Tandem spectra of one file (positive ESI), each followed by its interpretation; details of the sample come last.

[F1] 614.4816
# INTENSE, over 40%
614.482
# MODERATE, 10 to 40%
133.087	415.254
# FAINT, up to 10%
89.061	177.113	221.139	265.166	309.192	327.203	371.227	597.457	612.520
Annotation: Ion C31H68NO10+, likely [M+NH4]+ of C31H64O10; structure open. It comes off at 2.0 min.
Possible structures for C31H64O10 [M+NH4]+ (probability): CCCCCCCCCCCCCOCCOCCOCCOCCOCCOCCOCCOCCOCCO, p=0.05; CCCCCCCC(CCCCC)OCCOCCOCCOCCOCCOCCOCCOCCOCCO, p=0.05; CCCCCCCCCCCC(C)OCCOCCOCCOCCOCCOCCOCCOCCOCCO (in silico), p=0.03; none of these, p=0.87
Assigned peaks: 614.482 = C31H68NO10+ (precursor); 597.457 = C31H65O10+ (loss of NH3); 415.254 = C18H39O10+; 371.227 = C16H35O9+; 221.139 = C10H21O5+; 177.113 = C8H17O4+; 133.087 = C6H13O3+

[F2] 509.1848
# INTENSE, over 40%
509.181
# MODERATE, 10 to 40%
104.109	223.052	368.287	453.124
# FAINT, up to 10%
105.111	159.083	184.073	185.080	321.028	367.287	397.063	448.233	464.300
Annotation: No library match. Formula: undetermined. Losses from the precursor: C4H8 to 453.124, C12H20O10 to 185.080. It comes off at 2.2 min.

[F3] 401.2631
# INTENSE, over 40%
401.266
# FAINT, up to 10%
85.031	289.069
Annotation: Composition C23H38NaO4+; not identified further. Another ion of the same compound would help confirm this. It comes off at 2.2 min.

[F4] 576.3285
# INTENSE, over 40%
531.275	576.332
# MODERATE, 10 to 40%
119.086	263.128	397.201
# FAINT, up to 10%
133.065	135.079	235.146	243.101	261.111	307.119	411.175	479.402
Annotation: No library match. Formula candidates: C26H52NNaO9P+ (90% of fragment height). Losses from the precursor: C2H7N to 531.275. By mass alone: 119.086 C9H11+. It comes off at 2.3 min.

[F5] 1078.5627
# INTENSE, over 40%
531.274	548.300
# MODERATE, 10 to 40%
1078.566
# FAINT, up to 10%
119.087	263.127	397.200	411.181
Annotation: Best ion formula, uncertain: C66H80NO12+. Another ion of the same compound would help confirm this. Much of the strong signal is not assigned to this ion. It comes off at 2.3 min.

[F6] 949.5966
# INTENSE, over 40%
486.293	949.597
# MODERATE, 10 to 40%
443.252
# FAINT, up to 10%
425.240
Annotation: Probably LPE O-18:2, C23H46NO6P, as [2M+Na]+. Another ion of the same compound would help confirm this. It comes off at 2.3 min.

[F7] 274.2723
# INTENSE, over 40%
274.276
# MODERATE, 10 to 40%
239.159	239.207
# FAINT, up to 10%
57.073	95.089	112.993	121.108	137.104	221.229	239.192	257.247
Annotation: Composition C16H36NO2+; not identified further. It comes off at 2.3 min.

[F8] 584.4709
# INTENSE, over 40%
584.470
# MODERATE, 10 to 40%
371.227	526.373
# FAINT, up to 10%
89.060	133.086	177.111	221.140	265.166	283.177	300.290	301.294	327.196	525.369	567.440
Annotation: [M+NH4]+ of C30H62O9; a weak lead is CCCCCCCCCCCCCCOCCOCCOCCOCCOCCOCCOCCOCCO or something close to it. Likely class: Organooxygen compounds. It comes off at 2.5 min.
Possible structures for C30H62O9 [M+NH4]+ (probability): CCCCCCCCCCCCCCOCCOCCOCCOCCOCCOCCOCCOCCO, p=0.39; CCCCCCCCCCCCC(C)OCCOCCOCCOCCOCCOCCOCCOCCO (in silico), p=0.05; none of these, p=0.56
Assigned peaks: 584.470 = C30H66NO9+ (precursor); 371.227 = C16H35O9+; 283.177 = C12H27O7+; 221.140 = C10H21O5+; 177.111 = C8H17O4+; 133.086 = C6H13O3+; 89.060 = C4H9O2+

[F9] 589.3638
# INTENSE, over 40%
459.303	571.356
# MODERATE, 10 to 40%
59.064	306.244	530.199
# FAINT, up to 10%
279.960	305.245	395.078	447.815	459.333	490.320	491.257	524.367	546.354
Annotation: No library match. Formula candidates: C29H53N2O10+ (75% of fragment height). Losses from the precursor: H2O to 571.356. It comes off at 2.5 min.

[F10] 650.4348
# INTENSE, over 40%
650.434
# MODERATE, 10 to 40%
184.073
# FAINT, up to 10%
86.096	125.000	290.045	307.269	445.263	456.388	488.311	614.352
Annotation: Tentatively the lipid PC 25:1;O (C33H64NO9P, [M+H]+). It comes off at 2.5 min.
Assigned peaks: 650.434 = C33H65NO9P+ (precursor); 184.073 = C5H15NO4P+; 125.000 = C2H6O4P+

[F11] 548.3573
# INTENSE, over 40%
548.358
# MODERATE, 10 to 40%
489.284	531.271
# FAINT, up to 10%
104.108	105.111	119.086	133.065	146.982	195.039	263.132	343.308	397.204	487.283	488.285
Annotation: Tentatively the lipid LPC 18:0 or its isomer PC O-18:0 (C26H54NO7P, [M+Na]+). The selected precursor is its M+2 isotope peak. It comes off at 2.6 min.

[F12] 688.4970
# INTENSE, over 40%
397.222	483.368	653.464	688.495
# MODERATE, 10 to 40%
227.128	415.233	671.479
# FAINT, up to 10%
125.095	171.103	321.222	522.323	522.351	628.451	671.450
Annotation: Best ion formula, uncertain: C37H70NO10+. It comes off at 2.6 min.
Assigned peaks: 688.495 = C37H70NO10+ (precursor); 671.479 = C37H67O10+ (loss of NH3); 653.464 = C37H65O9+ (loss of H2O + NH3); 522.323 = C25H48NO10+; 483.368 = C28H51O6+; 415.233 = C21H35O8+; 321.222 = C23H29O+; 227.128 = C12H19O4+; 171.103 = C9H15O3+; 125.095 = C8H13O+

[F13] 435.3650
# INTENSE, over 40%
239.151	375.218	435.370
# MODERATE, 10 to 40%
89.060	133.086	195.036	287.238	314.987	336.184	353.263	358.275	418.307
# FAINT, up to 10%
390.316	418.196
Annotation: Best ion formula, uncertain: C24H51O6+. A better scan would help confirm this. It comes off at 2.6 min.

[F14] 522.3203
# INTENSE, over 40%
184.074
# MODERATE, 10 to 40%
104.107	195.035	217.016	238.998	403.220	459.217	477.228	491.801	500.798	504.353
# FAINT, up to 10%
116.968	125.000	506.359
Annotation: Tentatively the lipid PC 17:1 (C25H49NO8P, [M]+). It comes off at 2.6 min.

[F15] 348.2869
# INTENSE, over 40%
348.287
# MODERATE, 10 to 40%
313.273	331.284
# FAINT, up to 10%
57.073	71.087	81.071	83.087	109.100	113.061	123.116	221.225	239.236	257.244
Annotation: Probably NAE 18:1, C20H39NO2, as [M+Na]+. Another ion of the same compound would help confirm this. It comes off at 2.6 min.
Assigned peaks: 348.287 = C20H39NNaO2+ (precursor); 239.236 = C16H31O+; 113.061 = C6H9O2+

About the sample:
Species: Mus musculus
Study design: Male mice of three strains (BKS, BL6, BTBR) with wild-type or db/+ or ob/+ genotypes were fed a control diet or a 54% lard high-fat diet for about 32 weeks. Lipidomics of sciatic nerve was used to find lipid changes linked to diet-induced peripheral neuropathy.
Treatment: control diet
Time: 36 weeks of age
Genotype: wild type
Material: sciatic nerve
Strain: BL6 (C57BL/6J)
Method: QTOF positive mode
Title: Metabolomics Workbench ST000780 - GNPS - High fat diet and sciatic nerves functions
